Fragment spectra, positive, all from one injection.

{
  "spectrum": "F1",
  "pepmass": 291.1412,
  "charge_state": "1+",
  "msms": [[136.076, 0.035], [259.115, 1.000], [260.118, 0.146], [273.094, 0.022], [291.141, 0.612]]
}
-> Losses from the precursor: CH4O to 259.115. Ranked ion formulas (unconfirmed): C17H23O2S+ (33% of fragment height). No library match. RT 72 s.

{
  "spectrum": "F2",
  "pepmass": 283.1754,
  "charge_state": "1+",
  "msms": [[87.045, 0.153, "C4H7O2+ (C8H20O5 lost)"], [89.060, 1.000, "C4H9O2+ (piece *CCOCCO)"], [90.063, 0.050], [95.062, 0.030], [97.102, 0.029], [103.039, 0.658, "C4H7O3+ (C8H20O4 lost)"], [103.076, 0.192, "C5H11O2+ (C7H16O5 lost)"], [107.071, 0.052, "C4H11O3+ (piece *OCCOCCO)"], [119.070, 0.108, "C5H11O3+ (piece *COCCOCCO)"], [133.086, 0.458], [147.065, 0.103, "C6H11O4+ (C6H16O3 lost)"], [163.097, 0.040], [177.112, 0.089, "C8H17O4+ (piece *CCOCCOCCOCCO)"], [191.091, 0.088], [221.102, 0.326, "C9H17O6+ (C3H10O lost)"], [222.108, 0.029], [239.026, 0.240], [239.149, 0.035], [257.036, 0.046], [266.148, 0.027], [267.107, 0.070], [283.176, 0.090, "precursor"]]
}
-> [M+H]+ of C12H26O7, probably Hexaethylene glycol, OCCOCCOCCOCCOCCOCCO. Class: Organooxygen compounds. RT 67 s.
Possible structures for C12H26O7 [M+H]+ (probability): Hexaethylene glycol, OCCOCCOCCOCCOCCOCCO, p=0.72; other, p=0.28

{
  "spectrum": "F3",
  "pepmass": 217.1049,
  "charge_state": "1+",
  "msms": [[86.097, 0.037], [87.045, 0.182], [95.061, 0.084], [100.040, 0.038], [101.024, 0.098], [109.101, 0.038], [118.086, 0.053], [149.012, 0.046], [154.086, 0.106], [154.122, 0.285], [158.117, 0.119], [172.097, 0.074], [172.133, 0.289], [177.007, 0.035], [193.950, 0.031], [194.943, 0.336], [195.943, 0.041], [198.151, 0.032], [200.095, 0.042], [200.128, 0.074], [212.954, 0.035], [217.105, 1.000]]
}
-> Reads as inorganic or metal-containing ion. A better scan would help confirm this. RT 75 s.

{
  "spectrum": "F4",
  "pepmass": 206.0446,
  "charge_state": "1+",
  "msms": [[91.055, 0.021], [98.976, 0.030], [118.065, 0.021], [120.081, 0.036], [132.044, 0.039, "C8H6NO+ (C2H2O3 lost)"], [136.076, 0.023], [146.060, 0.041], [149.059, 0.022], [160.075, 0.024], [174.985, 0.017], [178.050, 0.867, "C9H8NO3+ (CO lost)"], [179.053, 0.097], [179.070, 0.033], [184.969, 0.079], [187.123, 0.045], [188.070, 0.054], [188.128, 0.026], [190.122, 0.151], [195.061, 0.024], [206.045, 1.000, "precursor"]]
}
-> [M+H]+ of C10H7NO4; best candidate, uncertain: xanthurenic acid, O=C(O)c1cc(O)c2cccc(O)c2n1. Class: Quinolines and derivatives. RT 79 s.
Possible structures for C10H7NO4 [M+H]+ (probability): xanthurenic acid, O=C(O)c1cc(O)c2cccc(O)c2n1, p=0.56; other, p=0.44

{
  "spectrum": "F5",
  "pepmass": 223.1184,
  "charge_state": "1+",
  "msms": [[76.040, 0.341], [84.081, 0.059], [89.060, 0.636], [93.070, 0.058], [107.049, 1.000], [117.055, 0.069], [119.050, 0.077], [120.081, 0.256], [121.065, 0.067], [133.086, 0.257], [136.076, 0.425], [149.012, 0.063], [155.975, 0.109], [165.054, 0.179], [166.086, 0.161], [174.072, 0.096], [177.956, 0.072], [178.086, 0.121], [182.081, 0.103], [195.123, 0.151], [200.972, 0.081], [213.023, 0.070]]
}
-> Ranked ion formulas (unconfirmed): C10H15N4O2+ (66% of fragment height). Assuming C10H15N4O2+: fragments: 166.086 C9H12NO2+, 136.076 C8H10NO+, 121.065 C8H9O+, 120.081 C8H10N+, 119.050 C8H7O+, 107.049 C7H7O+, 93.070 C7H9+, 84.081 C5H10N+, 76.040 C2H6NO2+. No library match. RT 74 s.

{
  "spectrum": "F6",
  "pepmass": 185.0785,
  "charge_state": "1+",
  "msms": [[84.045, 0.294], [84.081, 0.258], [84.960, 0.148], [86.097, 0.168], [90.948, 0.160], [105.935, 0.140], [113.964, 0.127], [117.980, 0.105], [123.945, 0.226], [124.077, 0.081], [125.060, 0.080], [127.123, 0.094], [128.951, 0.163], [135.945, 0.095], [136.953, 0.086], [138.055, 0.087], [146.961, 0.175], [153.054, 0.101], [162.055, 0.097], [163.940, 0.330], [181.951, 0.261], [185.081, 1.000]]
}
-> No formula scored well. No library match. RT 80 s.

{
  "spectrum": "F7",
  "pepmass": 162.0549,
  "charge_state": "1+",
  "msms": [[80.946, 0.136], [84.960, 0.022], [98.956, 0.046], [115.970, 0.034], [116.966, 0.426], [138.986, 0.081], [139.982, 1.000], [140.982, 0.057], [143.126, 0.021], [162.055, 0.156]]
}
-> Composition C9H8NO2+; not identified further. Possibly formed in the source. Much of the strong signal is not assigned to this ion. RT 66 s.

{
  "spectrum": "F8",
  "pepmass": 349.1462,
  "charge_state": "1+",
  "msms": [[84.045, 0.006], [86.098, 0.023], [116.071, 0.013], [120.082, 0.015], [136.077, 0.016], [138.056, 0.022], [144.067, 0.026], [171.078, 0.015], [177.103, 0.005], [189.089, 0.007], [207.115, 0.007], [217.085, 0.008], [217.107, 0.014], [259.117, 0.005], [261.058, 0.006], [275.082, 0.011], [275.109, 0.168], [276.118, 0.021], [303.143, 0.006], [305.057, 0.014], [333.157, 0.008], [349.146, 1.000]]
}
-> By mass alone: 120.082 C8H10N+, 116.071 C5H10NO2+. No formula scored well. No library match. RT 70 s.

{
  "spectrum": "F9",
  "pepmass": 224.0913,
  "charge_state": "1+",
  "msms": [[76.040, 0.351, "C2H6NO2+ (C9H8O2 lost)"], [84.081, 0.026], [86.097, 0.026], [93.070, 0.023], [107.049, 1.000, "C7H7O+ (C4H7NO3 lost)"], [108.053, 0.090], [112.087, 0.031], [117.055, 0.026], [121.065, 0.143, "C8H9O+ (C3H5NO3 lost)"], [149.059, 0.034], [155.975, 0.040], [164.070, 0.045, "C9H10NO2+ (C2H4O2 lost)"], [165.055, 0.024], [177.956, 0.021], [187.008, 0.064], [200.972, 0.032], [213.024, 0.098], [224.092, 0.043, "precursor"]]
}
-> [M+H]+ of C11H13NO4; best candidate, uncertain: 2-[3-(4-hydroxyphenyl)propanoylamino]acetic acid, O=C(O)CNC(=O)CCc1ccc(O)cc1. RT 83 s.
Possible structures for C11H13NO4 [M+H]+ (probability): 2-[3-(4-hydroxyphenyl)propanoylamino]acetic acid, O=C(O)CNC(=O)CCc1ccc(O)cc1, p=0.53; other, p=0.47

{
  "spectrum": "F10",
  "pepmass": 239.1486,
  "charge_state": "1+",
  "msms": [[81.070, 0.043, "C6H9+ (C4H14O6 lost)"], [84.961, 0.032], [86.098, 0.033], [87.045, 0.060, "C4H7O2+ (C6H16O4 lost)"], [89.060, 1.000, "C4H9O2+ (C6H14O4 lost)"], [90.063, 0.062], [95.087, 0.032], [117.056, 0.037], [120.082, 0.032], [133.086, 0.463], [138.055, 0.081], [151.098, 0.032], [166.050, 0.048], [175.099, 0.036], [177.112, 0.053, "C8H17O4+ (C2H6O2 lost)"], [190.075, 0.057], [194.943, 0.130], [195.125, 0.032], [214.058, 0.041], [217.959, 0.113], [222.110, 0.099], [239.152, 0.136]]
}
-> [M+H]+ of C10H22O6; a weak lead is pentaethylene glycol, OCCOCCOCCOCCOCCO or something close to it. Class: Organooxygen compounds. RT 81 s.
Possible structures for C10H22O6 [M+H]+ (probability): pentaethylene glycol, OCCOCCOCCOCCOCCO, p=0.45; other, p=0.55

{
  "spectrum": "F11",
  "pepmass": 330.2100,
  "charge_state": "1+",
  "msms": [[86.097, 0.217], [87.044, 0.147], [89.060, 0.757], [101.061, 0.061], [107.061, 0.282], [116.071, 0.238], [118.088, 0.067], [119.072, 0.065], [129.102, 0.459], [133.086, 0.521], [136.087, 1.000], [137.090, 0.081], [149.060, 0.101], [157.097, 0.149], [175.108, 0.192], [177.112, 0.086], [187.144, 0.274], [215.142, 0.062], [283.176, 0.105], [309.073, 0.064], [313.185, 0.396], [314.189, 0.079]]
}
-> Losses from the precursor: NH3 to 313.185. By mass alone: 116.071 C5H10NO2+, 107.061 C6H7N2+, 89.060 C4H9O2+, 87.044 C4H7O2+, 86.097 C5H12N+. No formula scored well. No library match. RT 84 s.

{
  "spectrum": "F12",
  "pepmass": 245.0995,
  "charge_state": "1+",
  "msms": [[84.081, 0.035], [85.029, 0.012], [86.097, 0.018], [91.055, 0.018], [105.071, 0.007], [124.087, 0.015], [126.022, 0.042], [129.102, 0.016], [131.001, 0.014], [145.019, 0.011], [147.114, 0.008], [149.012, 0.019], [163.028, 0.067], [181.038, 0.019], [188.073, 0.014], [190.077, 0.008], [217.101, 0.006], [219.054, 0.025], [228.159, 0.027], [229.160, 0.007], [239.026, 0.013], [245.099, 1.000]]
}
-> By mass alone: 91.055 C7H7+, 86.097 C5H12N+, 84.081 C5H10N+. No formula scored well. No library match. RT 76 s.

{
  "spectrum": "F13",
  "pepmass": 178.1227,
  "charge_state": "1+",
  "msms": [[81.071, 0.041, "C6H9+ (C5H7NO lost)"], [84.081, 0.029, "C5H10N+ (C6H6O lost)"], [86.097, 0.048, "C5H12N+ (C6H4O lost)"], [89.060, 0.051], [91.055, 0.121, "C7H7+ (C4H9NO lost)"], [98.984, 0.040], [105.070, 0.373, "C8H9+ (C3H7NO lost)"], [106.074, 0.029], [109.065, 0.151, "C7H9O+ (C4H7N lost)"], [109.076, 0.064], [119.049, 0.424, "C8H7O+ (C3H9N lost)"], [120.052, 0.036], [121.065, 0.029, "C8H9O+ (C3H7N lost)"], [122.097, 0.070, "C8H12N+ (C3H4O lost)"], [123.082, 0.040], [136.076, 0.055, "C8H10NO+ (C3H6 lost)"], [137.059, 0.034], [151.075, 0.047], [155.975, 0.066], [172.953, 0.060], [174.985, 0.145], [178.122, 1.000, "precursor"]]
}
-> Likely formula C11H15NO ([M+H]+, ion C11H16NO+). RT 79 s.

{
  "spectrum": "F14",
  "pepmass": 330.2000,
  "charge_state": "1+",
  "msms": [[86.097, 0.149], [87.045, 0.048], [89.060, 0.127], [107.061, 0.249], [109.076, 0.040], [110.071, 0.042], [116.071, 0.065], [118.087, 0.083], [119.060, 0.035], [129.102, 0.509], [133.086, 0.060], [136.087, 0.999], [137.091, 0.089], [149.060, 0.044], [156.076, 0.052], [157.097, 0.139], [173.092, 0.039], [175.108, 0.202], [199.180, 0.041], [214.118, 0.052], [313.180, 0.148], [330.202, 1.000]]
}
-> By mass alone: 136.087 C7H10N3+, 118.087 C5H12NO2+, 116.071 C5H10NO2+, 107.061 C6H7N2+, 89.060 C4H9O2+, 86.097 C5H12N+. No formula scored well. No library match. RT 72 s.

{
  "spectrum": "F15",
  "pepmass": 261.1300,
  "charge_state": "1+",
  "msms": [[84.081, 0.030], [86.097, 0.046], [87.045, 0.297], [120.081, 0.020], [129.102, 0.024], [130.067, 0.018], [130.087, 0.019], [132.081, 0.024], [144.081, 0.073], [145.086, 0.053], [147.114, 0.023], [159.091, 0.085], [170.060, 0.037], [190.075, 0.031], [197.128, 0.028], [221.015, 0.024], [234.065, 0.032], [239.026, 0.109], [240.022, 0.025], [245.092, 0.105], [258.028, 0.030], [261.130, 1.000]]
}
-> No formula scored well. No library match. RT 83 s.

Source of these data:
Species: Homo sapiens
Instrument: Q Exactive
Preparation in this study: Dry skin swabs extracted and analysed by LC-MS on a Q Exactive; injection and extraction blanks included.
Run details: time: 10 days since placement; clinical group: post rupture; material: skin swab, left hip (dry swab)
Data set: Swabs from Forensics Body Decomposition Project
